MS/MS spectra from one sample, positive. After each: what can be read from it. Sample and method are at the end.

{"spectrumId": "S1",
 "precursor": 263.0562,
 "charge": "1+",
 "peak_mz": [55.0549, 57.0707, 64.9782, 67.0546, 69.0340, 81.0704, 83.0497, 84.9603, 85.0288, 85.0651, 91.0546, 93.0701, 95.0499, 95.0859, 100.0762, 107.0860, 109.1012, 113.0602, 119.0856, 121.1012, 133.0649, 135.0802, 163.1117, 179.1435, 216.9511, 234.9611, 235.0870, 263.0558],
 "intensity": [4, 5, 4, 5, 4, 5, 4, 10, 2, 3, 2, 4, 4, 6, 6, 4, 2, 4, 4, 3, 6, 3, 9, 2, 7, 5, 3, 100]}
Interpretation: By mass alone: 100.0762 C5H10NO+, 95.0499 C6H7O+, 83.0497 C5H7O+, 67.0546 C5H7+, 55.0549 C4H7+. It comes off at 6.7 min. Energy setting: 40.

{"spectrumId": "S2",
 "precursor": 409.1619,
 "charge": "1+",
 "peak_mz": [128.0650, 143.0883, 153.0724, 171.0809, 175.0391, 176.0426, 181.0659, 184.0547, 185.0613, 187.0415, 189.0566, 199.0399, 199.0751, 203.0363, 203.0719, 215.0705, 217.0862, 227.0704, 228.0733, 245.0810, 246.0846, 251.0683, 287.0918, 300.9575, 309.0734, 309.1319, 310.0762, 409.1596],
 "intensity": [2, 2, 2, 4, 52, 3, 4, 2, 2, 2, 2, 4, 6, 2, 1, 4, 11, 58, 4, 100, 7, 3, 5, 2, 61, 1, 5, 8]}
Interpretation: Ion formula probably C22H26NaO6+. This scan alone may not settle the call. The spectrum may be mixed. It comes off at 6.7 min. Energy setting: 40.

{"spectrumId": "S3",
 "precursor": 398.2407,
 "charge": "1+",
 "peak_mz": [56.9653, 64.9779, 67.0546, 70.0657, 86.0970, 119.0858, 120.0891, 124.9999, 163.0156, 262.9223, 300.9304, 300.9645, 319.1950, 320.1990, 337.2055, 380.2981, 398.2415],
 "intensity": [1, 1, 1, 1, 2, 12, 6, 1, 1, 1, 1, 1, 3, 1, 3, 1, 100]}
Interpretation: [M+Na]+ of C21H33N3O3, probably CC(C)(C)C(=O)Nc1cc(NC(=O)C(C)(C)C)cc(NC(=O)C(C)(C)C)c1. Class: Benzene and substituted derivatives. Another ion of the same compound would help confirm this. It comes off at 6.7 min. Energy setting: 40.

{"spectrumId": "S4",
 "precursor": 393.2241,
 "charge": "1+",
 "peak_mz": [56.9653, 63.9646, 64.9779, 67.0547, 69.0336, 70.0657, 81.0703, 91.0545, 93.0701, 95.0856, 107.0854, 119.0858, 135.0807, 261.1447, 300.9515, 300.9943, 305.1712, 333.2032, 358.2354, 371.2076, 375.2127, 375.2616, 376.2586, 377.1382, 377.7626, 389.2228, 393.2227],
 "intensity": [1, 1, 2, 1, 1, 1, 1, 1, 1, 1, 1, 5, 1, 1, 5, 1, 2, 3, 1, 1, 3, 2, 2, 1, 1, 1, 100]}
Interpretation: Neutral losses: C2H4O2 to 333.2032. By mass alone: 135.0807 C9H11O+, 119.0858 C9H11+, 107.0854 C8H11+, 93.0701 C7H9+, 70.0657 C4H8N+. Often a marker: 70.0657 (proline immonium); isomers are possible. It comes off at 6.7 min. Energy setting: 40.

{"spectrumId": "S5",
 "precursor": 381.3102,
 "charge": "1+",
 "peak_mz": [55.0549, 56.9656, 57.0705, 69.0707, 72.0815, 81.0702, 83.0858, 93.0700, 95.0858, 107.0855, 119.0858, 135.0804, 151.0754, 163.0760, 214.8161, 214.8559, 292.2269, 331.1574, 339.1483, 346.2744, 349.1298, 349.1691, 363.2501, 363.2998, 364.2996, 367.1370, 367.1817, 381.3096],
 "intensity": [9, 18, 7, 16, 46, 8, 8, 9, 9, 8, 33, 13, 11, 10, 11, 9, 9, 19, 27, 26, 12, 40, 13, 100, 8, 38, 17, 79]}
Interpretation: Neutral losses: H2O to 363.2998. Ion formula probably C22H41N2O3+. Another ion of the same compound would help confirm this. The spectrum may be mixed. It comes off at 6.7 min. Energy setting: 40.

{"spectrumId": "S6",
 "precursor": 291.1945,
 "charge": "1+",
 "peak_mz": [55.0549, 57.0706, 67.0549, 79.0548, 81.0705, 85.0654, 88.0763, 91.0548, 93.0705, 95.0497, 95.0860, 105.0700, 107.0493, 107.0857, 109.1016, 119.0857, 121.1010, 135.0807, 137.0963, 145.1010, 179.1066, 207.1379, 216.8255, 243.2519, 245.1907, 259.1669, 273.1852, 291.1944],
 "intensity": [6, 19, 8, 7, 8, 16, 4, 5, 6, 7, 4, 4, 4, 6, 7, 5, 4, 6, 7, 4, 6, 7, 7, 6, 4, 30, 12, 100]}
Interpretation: Neutral losses: H2O to 273.1852, CH2O2 to 245.1907. By mass alone: 95.0497 C6H7O+, 85.0654 C5H9O+, 81.0705 C6H9+, 67.0549 C5H7+, 57.0706 C4H9+. It comes off at 6.7 min. Energy setting: 40.

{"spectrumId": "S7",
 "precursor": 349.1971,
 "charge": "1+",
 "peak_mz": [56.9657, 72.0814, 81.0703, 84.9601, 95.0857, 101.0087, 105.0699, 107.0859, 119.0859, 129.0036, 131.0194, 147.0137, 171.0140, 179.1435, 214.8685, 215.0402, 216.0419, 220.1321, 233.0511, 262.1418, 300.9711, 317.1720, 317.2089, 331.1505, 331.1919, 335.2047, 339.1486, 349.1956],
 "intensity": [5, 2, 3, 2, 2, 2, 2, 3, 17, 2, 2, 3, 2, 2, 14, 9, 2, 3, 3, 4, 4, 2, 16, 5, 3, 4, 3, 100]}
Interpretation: By mass alone: 119.0859 C9H11+, 107.0859 C8H11+, 105.0699 C8H9+, 81.0703 C6H9+, 72.0814 C4H10N+. The spectrum may be mixed. It comes off at 6.7 min. Energy setting: 40.

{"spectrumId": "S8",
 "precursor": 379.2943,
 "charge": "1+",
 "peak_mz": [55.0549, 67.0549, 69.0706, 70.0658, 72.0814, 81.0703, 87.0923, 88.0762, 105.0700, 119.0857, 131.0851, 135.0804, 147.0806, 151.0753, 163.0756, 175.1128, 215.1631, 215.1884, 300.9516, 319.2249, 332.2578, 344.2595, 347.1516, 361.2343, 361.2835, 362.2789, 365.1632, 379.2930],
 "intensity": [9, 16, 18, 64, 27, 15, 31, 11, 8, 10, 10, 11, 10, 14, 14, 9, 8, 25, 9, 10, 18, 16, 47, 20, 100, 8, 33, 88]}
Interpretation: Ion formula probably C22H39N2O3+. This scan alone may not settle the call. The spectrum may be mixed. It comes off at 6.7 min. Energy setting: 40.

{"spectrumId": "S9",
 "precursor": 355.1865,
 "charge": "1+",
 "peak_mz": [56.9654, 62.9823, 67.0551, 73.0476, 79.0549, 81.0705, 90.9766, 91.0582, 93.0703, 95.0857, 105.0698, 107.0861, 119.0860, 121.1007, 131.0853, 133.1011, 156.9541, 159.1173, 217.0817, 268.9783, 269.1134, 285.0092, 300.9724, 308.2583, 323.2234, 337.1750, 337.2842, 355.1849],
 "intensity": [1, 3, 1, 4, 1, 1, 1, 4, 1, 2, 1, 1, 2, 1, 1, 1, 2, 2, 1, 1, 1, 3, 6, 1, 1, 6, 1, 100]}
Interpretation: Probably not a sample metabolite as such: calcium adduct ion, CaC17H33NO2S+. This scan alone may not settle the call. The spectrum may be mixed. It comes off at 6.7 min. Energy setting: 40.

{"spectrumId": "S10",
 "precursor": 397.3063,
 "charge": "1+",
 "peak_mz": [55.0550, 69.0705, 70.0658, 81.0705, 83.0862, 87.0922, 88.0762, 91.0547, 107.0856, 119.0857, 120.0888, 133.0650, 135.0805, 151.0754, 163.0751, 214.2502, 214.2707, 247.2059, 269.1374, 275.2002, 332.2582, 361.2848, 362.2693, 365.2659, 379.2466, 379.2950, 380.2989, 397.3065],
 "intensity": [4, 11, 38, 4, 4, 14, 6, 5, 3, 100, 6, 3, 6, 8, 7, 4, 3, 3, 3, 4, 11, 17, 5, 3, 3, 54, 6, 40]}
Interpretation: Ion formula probably C22H41N2O4+. This scan alone may not settle the call. It comes off at 6.7 min. Energy setting: 40.

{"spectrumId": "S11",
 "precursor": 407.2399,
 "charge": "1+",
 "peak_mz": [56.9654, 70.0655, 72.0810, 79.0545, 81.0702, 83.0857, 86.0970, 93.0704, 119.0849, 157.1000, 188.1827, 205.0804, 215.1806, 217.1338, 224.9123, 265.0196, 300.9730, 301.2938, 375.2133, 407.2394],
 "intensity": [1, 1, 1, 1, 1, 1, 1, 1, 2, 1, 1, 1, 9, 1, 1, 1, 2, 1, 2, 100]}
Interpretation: Ion formula probably C21H36NaO6+. This scan alone may not settle the call. It comes off at 6.8 min. Energy setting: 40.

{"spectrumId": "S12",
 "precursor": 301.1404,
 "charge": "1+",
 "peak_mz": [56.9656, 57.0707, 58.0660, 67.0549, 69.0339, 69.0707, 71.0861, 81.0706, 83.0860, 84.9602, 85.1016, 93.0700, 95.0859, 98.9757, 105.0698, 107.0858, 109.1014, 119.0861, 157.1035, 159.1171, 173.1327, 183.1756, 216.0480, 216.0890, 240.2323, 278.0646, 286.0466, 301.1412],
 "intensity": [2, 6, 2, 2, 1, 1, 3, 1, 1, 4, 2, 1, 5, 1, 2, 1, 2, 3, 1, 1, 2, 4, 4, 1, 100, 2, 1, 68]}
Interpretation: Ion formula probably C16H22NaO4+. This scan alone may not settle the call. The spectrum may be mixed. It comes off at 6.8 min. Energy setting: 40.

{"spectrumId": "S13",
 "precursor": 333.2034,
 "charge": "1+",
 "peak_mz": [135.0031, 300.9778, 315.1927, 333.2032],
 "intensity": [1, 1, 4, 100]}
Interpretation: Neutral losses: H2O to 315.1927. Ion formula probably C18H30NaO4+. It comes off at 6.8 min. Energy setting: 40.

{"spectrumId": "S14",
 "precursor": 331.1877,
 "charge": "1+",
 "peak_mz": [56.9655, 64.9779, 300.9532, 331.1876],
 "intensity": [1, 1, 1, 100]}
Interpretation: Ion formula probably C18H28NaO4+. It comes off at 6.8 min. Energy setting: 40.

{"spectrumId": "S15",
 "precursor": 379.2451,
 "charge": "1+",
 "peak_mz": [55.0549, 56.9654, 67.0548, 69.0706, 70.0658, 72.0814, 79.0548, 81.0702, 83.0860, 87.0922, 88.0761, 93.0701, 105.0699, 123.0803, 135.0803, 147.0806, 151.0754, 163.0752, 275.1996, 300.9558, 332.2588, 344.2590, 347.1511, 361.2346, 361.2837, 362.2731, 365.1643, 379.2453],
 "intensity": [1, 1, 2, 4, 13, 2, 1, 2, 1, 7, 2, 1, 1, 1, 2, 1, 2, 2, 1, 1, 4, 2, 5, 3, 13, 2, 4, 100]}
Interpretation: Neutral losses: H2O to 361.2346. By mass alone: 87.0922 C4H11N2+, 72.0814 C4H10N+, 70.0658 C4H8N+, 69.0706 C5H9+, 67.0548 C5H7+. Often a marker: 70.0658 (proline immonium); isomers are possible. It comes off at 6.8 min. Energy setting: 40.

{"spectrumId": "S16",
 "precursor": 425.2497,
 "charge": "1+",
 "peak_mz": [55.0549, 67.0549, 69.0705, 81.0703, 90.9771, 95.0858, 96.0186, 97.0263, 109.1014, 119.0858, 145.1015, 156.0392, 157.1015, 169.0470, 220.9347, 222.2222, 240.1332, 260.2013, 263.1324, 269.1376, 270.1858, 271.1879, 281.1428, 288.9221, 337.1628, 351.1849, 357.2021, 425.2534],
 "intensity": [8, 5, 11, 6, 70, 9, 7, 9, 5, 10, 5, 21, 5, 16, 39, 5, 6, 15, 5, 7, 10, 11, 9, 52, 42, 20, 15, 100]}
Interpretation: By mass alone: 119.0858 C9H11+, 95.0858 C7H11+, 81.0703 C6H9+, 69.0705 C5H9+, 55.0549 C4H7+. The spectrum may be mixed. It comes off at 6.8 min. Energy setting: 40.

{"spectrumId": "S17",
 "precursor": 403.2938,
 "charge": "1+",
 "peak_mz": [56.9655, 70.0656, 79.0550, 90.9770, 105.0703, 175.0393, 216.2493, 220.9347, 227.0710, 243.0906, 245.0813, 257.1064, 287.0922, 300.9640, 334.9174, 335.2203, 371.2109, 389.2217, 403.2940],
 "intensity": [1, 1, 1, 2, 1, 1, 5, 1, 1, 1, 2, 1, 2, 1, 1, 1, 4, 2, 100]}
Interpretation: The ion is C22H40N2NaO3+. This scan alone may not settle the call. It comes off at 6.8 min. Energy setting: 40.

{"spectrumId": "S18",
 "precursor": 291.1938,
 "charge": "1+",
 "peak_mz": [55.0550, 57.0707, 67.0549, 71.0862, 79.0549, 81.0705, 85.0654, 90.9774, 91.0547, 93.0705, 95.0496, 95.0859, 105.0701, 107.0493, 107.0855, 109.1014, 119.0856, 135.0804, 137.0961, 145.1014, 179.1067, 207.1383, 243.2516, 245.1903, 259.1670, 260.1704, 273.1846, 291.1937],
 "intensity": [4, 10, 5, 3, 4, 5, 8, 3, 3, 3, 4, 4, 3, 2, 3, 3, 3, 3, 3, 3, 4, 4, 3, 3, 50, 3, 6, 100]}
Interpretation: Neutral losses: H2O to 273.1846. By mass alone: 85.0654 C5H9O+, 81.0705 C6H9+, 79.0549 C6H7+, 67.0549 C5H7+, 57.0707 C4H9+. It comes off at 6.8 min. Energy setting: 40.

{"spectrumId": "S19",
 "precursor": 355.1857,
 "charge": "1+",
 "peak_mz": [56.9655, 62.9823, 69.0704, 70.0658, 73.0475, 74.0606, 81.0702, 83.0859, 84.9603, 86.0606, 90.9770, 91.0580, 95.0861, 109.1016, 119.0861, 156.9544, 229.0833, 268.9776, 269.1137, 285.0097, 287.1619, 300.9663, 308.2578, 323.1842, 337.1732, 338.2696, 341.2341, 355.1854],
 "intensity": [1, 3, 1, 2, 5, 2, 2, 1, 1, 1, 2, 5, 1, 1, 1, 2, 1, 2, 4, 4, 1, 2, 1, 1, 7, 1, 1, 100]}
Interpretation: Probably not a sample metabolite as such: calcium adduct ion, CaC17H33NO2S+. This scan alone may not settle the call. The spectrum may be mixed. It comes off at 6.8 min. Energy setting: 40.

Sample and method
Source: Triticum aestivum
Acquired on: Thermo Q Exactive HF-X Orbitrap
Extract: 80% methanol
Material: grain
Strain: Zhoumai 22
Method: positive polarity, C18
This injection: chromatography: Reversed phase; Thermo Hypersil GOLD C18 (100 x 2.1mm, 1.9um); cultivar: ZM22
Dataset: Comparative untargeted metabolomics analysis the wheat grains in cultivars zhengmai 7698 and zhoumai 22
